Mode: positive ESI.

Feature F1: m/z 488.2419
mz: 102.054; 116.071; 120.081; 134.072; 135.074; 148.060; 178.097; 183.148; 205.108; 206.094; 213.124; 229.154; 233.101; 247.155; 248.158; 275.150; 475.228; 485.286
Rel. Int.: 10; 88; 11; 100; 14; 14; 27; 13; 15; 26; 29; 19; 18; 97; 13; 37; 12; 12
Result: Low-mass fragments fit 116.071 C5H10NO2+, 102.054 C4H8NO2+. tR 227 s.

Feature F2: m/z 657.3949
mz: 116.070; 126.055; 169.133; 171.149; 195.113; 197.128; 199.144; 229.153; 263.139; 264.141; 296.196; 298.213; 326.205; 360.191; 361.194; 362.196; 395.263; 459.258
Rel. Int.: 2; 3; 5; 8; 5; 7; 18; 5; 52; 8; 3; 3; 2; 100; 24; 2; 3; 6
label: -; -; C9H17N2O+; C9H19N2O+; C10H15N2O2+; C10H17N2O2+; C10H19N2O2+; C11H21N2O3+; C14H19N2O3+; -; -; -; -; -; -; -; -; -
Result: Likely CC(C)C(N)C(=O)NC(C(=O)NC(C(=O)N1CCCC1C(=O)N1CCCC1C(=O)NC(Cc1ccccc1)C(=O)O)C(C)C)C(C)C or a close isomer (C34H52N6O7, [M+H]+). tR 229 s.
Structure candidates for C34H52N6O7 [M+H]+, most likely first: CC(C)C(N)C(=O)NC(C(=O)NC(C(=O)N1CCCC1C(=O)N1CCCC1C(=O)NC(Cc1ccccc1)C(=O)O)C(C)C)C(C)C: 0.71 | something else: 0.29

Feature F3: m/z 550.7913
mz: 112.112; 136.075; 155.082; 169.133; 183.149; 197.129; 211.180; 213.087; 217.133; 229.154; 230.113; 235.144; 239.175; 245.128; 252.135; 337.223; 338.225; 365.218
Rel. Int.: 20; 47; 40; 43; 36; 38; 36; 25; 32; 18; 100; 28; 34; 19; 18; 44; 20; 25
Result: Low-mass fragments fit 112.112 C7H14N+. tR 234 s.

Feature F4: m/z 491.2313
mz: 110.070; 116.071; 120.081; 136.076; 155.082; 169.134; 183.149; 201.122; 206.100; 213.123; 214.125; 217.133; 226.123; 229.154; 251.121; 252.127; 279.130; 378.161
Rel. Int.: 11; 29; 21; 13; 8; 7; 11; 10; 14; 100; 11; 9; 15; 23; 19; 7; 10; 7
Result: Low-mass fragments fit 116.071 C5H10NO2+. tR 235 s.

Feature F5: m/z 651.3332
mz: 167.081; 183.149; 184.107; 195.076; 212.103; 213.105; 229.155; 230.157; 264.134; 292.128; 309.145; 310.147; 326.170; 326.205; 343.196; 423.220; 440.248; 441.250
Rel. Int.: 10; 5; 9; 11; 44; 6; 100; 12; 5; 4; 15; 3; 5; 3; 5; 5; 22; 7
label: C8H11N2O2+; C10H19N2O+; -; C9H11N2O3+; C9H14N3O3+; -; C11H21N2O3+; -; C13H18N3O3+; -; -; -; -; -; -; -; -; -
Result: Likely formula C30H46N6O10 ([M+H]+, ion C30H47N6O10+). This scan alone may not settle the call. tR 239 s.

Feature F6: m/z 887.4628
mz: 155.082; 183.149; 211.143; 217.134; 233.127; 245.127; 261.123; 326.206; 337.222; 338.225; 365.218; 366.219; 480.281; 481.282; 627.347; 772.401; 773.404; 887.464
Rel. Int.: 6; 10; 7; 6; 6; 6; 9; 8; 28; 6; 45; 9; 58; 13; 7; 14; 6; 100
label: C7H11N2O2+; C10H19N2O+; -; C13H17N2O+; -; -; -; -; -; -; -; -; -; -; -; -; -; precursor
Result: Likely formula C46H62N8O10 ([M+H]+, ion C46H63N8O10+). Class: Carboxylic acids and derivatives. tR 239 s.
Structure candidates for C46H62N8O10 [M+H]+, most likely first: CCC(C)C(NC(=O)C1CCCN1C(=O)CNC(=O)C1CCCN1C(=O)C(Cc1ccccc1)NC(=O)C1CCCN1C(=O)C(N)Cc1ccc(O)cc1)C(=O)N1CCCC1C(=O)O: 0.30 | CC(C)CC(NC(=O)C1CCCN1C(=O)CNC(=O)C1CCCN1C(=O)C(Cc1ccccc1)NC(=O)C1CCCN1C(=O)C(N)Cc1ccc(O)cc1)C(=O)N1CCCC1C(=O)O (in silico): 0.03 | something else: 0.67

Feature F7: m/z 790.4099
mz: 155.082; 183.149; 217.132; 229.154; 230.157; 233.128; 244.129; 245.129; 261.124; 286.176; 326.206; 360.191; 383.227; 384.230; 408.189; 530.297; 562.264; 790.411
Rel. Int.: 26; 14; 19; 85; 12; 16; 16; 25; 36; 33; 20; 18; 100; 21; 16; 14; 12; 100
label: C7H11N2O2+; C10H19N2O+; -; C11H21N2O3+; -; C13H17N2O2+; -; C14H17N2O2+; C14H17N2O3+; -; -; -; -; -; -; -; -; precursor
Result: Tentatively CCC(C)C(NC(=O)C1CCCN1C(=O)CNC(=O)C1CCCN1C(=O)C(Cc1ccccc1)NC(=O)C1CCCN1C(=O)C(N)Cc1ccc(O)cc1)C(=O)O or a related isomer (C41H55N7O9, [M+H]+). tR 240 s.
Structure candidates for C41H55N7O9 [M+H]+, most likely first: CCC(C)C(NC(=O)C1CCCN1C(=O)CNC(=O)C1CCCN1C(=O)C(Cc1ccccc1)NC(=O)C1CCCN1C(=O)C(N)Cc1ccc(O)cc1)C(=O)O: 0.70 | something else: 0.30

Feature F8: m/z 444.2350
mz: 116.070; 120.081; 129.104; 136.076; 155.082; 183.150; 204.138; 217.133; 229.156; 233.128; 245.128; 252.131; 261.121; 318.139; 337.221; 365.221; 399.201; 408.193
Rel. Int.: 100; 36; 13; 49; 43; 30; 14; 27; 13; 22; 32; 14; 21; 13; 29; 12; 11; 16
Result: Low-mass fragments fit 129.104 C6H13N2O+, 116.070 C5H10NO2+. tR 241 s.

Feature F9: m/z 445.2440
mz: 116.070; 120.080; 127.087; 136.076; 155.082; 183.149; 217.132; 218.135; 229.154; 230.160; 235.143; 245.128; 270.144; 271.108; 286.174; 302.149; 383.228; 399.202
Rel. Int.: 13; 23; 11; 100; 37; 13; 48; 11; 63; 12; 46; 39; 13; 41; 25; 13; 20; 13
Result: Neutral losses: C2H6O to 399.202. Low-mass fragments fit 116.070 C5H10NO2+. Tentative formulas, best first: C23H33N4O5+ 0.09. tR 247 s.

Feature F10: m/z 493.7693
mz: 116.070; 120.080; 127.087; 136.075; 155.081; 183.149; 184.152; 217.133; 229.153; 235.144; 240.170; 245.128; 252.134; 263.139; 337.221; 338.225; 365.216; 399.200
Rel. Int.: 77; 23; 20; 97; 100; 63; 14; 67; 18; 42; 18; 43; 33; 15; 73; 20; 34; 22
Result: Low-mass fragments fit 116.070 C5H10NO2+. tR 250 s.

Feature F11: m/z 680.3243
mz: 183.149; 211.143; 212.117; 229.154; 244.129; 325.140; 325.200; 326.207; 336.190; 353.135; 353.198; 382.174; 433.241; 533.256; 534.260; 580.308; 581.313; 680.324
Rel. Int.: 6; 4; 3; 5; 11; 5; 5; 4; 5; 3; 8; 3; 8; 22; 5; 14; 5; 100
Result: Likely formula C33H47N5O9 ([M+Na]+, ion C33H47N5NaO9+). This ion alone may not settle the call. tR 252 s.

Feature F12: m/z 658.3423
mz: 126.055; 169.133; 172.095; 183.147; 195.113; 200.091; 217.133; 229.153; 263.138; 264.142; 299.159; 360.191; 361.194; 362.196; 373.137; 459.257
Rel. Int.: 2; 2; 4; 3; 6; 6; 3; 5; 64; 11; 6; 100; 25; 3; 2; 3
label: -; -; -; -; C10H15N2O2+; -; -; C11H21N2O3+; C14H19N2O3+; -; -; -; -; -; -; -
Result: Likely formula C33H47N5O9 ([M+H]+, ion C33H48N5O9+). tR 253 s.

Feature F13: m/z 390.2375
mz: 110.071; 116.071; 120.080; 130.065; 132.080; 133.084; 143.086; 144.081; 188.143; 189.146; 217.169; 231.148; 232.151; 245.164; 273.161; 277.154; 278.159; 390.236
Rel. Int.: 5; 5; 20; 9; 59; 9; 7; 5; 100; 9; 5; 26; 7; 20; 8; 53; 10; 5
label: C5H8N3+; C5H10NO2+; C8H10N+; C9H8N+; C9H10N+; -; C11H11+; C10H10N+; C13H18N+; -; C14H21N2+; C14H19N2O+; -; C15H21N2O+; C16H21N2O2+; C15H21N2O3+; -; precursor
Result: Tentative composition C21H32N3O4+. tR 253 s.

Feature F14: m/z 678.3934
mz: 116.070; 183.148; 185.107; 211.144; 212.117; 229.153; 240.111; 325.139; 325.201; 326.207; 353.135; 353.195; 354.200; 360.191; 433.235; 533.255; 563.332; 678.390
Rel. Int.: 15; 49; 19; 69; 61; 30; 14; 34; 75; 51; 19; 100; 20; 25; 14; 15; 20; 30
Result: Low-mass fragments fit 116.070 C5H10NO2+. tR 256 s.

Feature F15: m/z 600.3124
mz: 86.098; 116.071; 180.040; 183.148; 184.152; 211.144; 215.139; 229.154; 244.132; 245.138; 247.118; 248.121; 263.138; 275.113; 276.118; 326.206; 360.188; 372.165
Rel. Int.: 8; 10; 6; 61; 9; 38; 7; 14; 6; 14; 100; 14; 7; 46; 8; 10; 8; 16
label: C5H12N+; C5H10NO2+; C7H6N3O3+; -; -; C11H19N2O2+; C10H19N2O3+; C11H21N2O3+; -; -; -; -; -; -; -; -; -; -
Result: Tentative composition C29H42N7O7+. tR 259 s.

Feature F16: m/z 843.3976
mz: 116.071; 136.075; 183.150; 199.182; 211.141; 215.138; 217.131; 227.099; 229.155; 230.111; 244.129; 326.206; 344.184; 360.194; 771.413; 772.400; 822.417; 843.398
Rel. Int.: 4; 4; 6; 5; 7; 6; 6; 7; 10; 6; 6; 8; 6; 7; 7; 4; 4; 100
label: C5H10NO2+; -; C10H19N2O+; C11H23N2O+; -; -; -; -; -; -; -; -; -; -; -; -; -; precursor
Result: Tentative composition C41H56N8NaO10+. This ion alone may not settle the call. tR 262 s.

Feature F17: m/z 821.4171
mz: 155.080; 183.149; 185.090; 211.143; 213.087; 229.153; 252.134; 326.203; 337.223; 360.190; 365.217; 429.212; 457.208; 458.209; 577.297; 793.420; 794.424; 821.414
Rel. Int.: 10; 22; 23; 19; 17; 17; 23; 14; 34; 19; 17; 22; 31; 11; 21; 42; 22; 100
label: -; C10H19N2O+; -; -; -; -; C12H18N3O3+; C11H28N5O6+; -; -; -; -; -; -; -; C40H57N8O9+ loss of CO; -; precursor
Result: Likely formula C41H56N8O10 ([M+H]+, ion C41H57N8O10+). tR 263 s.

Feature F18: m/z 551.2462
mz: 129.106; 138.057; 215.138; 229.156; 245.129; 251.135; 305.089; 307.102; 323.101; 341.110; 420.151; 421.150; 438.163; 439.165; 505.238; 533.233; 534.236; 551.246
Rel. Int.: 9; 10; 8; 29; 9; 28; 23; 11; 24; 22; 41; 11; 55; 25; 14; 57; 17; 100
label: -; -; -; -; -; -; -; -; -; -; C21H23N3NaO5+; -; -; -; C26H34N4NaO5+ loss of CH2O2; C27H34N4NaO6+ loss of H2O; -; precursor
Result: Likely formula C27H36N4O7 ([M+Na]+, ion C27H36N4NaO7+). This scan alone may not settle the call. tR 266 s.

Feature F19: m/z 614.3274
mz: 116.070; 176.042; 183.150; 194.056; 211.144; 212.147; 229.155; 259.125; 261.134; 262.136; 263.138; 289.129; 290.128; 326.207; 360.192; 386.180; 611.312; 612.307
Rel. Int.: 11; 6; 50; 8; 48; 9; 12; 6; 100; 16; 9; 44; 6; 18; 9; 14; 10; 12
label: C5H10NO2+; -; C10H19N2O+; C8H8N3O3+; C11H19N2O2+; -; C11H21N2O3+; -; -; -; -; -; -; -; -; -; -; -
Result: Tentative composition C30H44N7O7+. tR 267 s.

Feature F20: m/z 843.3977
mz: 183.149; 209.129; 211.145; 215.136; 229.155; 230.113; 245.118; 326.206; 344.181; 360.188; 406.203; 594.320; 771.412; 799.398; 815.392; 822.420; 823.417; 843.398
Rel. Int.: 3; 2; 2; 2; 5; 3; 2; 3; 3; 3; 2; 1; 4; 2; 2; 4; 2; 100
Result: Likely formula C41H56N8O10 ([M+Na]+, ion C41H56N8NaO10+). This ion alone may not settle the call. tR 267 s.

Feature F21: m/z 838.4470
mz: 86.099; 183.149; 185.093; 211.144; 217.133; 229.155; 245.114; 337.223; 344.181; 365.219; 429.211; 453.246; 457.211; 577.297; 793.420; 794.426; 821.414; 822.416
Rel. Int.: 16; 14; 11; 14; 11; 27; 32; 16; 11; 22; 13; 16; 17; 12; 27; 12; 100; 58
label: -; C10H19N2O+; C8H13N2O3+; C11H19N2O2+; C13H17N2O+; C11H21N2O3+; -; -; -; -; -; -; -; -; C40H57N8O9+ loss of CH3NO; -; C41H57N8O10+ loss of NH3; C40H56N9O10+ loss of CH4
Result: Tentative composition C41H60N9O10+. This ion alone may not settle the call. tR 268 s.

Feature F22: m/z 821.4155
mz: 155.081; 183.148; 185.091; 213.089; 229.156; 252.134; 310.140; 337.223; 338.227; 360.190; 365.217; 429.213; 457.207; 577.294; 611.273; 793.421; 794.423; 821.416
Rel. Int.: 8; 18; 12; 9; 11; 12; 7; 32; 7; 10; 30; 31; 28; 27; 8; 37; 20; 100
label: C7H11N2O2+; -; -; -; C11H21N2O3+; C12H18N3O3+; -; -; -; -; -; -; -; -; -; C40H57N8O9+ loss of CO; -; precursor
Result: Likely formula C41H56N8O10 ([M+H]+, ion C41H57N8O10+). tR 269 s.

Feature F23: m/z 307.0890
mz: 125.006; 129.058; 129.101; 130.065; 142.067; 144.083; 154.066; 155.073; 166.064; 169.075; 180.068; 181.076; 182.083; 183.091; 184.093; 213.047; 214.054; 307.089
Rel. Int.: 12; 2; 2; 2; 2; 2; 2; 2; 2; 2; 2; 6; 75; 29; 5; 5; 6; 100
label: C6H5OS+; -; -; -; -; -; -; -; -; -; -; C12H9N2+; -; C12H11N2+; -; C12H9N2S+ loss of C6H6O; -; precursor
Result: Tentative composition C18H15N2OS+. tR 269 s.

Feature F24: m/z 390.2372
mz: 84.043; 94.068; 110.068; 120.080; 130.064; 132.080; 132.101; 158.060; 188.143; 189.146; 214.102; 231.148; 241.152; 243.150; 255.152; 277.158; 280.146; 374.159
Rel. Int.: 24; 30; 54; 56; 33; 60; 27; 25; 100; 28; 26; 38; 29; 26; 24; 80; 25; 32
label: C4H6NO+; -; -; C8H10N+; C9H8N+; C9H10N+; C6H14NO2+; C10H8NO+; C13H18N+; -; -; C14H19N2O+; C12H21N2O3+; C15H19N2O+; C16H19N2O+; -; -; -
Result: Tentative composition C21H32N3O4+. This scan alone may not settle the call. tR 270 s.

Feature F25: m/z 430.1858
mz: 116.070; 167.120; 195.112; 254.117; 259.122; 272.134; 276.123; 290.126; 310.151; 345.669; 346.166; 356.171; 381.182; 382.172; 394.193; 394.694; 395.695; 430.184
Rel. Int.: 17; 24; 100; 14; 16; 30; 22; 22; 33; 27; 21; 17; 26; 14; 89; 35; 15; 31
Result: Low-mass fragments fit 167.120 C9H15N2O+, 116.070 C5H10NO2+. tR 273 s.

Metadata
Source given for the study: environmental samples
Instrument: maXis
Preparation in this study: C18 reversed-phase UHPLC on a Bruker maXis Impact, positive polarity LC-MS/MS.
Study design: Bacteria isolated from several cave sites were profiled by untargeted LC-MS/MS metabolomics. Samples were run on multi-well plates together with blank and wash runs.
Setting: cave
Material: bacterial isolate
Data set: Cave Bacteria Metabolic Profiling
Tags: Cave Bacteria
